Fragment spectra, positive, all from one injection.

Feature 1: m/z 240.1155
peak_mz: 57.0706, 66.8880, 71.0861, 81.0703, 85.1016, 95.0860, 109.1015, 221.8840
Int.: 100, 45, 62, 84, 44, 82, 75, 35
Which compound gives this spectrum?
Tentative composition C13H19ClNO+. Confidence 0.80. tR 7.5 min.
Peaks: 57.0706 = C4H9+ (C9H10ClNO lost); 71.0861 = C5H11+ (C8H8ClNO lost); 81.0703 = C6H9+ (C7H10ClNO lost); 85.1016 = C6H13+ (C7H6ClNO lost); 95.0860 = C7H11+ (C6H8ClNO lost); 109.1015 = C8H13+ (C5H6ClNO lost)

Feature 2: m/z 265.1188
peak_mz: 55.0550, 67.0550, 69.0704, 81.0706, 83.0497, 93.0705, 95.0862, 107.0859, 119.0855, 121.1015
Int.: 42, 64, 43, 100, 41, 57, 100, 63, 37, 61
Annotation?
The ion is C13H17N2O4+. This scan alone may not settle the call. Confidence 0.93. tR 7.5 min.
Peaks: 55.0550 = C4H7+; 67.0550 = C5H7+ (C8H10N2O4 lost); 69.0704 = C5H9+ (C8H8N2O4 lost); 81.0706 = C6H9+ (C7H8N2O4 lost); 83.0497 = C5H7O+ (C8H10N2O3 lost); 93.0705 = C7H9+ (C6H8N2O4 lost); 95.0862 = C7H11+ (C6H6N2O4 lost); 107.0859 = C8H11+ (C5H6N2O4 lost); 119.0855 = C9H11+ (C4H6N2O4 lost); 121.1015 = C9H13+ (C4H4N2O4 lost)

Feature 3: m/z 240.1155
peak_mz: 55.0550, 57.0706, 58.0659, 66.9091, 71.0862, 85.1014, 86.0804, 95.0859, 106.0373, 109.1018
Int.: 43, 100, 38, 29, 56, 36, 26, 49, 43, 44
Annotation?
Tentative composition C13H19ClNO+. This scan alone may not settle the call. Confidence 0.88. tR 7.6 min.
Peaks: 55.0550 = C4H7+ (C9H12ClNO lost); 57.0706 = C4H9+ (C9H10ClNO lost); 58.0659 = C3H8N+ (C10H11ClO lost); 71.0862 = C5H11+ (C8H8ClNO lost); 85.1014 = C6H13+ (C7H6ClNO lost); 95.0859 = C7H11+ (C6H8ClNO lost); 109.1018 = C8H13+ (C5H6ClNO lost)

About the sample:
Source given for the study: chemicals
Instrument: Q Exactive Plus
Study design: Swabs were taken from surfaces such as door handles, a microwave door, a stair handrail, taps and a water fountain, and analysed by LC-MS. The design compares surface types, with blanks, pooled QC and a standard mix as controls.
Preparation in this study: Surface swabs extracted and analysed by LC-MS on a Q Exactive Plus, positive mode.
Method: positive mode, Q Exactive Plus
Material: surface swab
Setting: door handle
Door handle site: E
Project: 06242021-swab-project- -run-by
Keywords: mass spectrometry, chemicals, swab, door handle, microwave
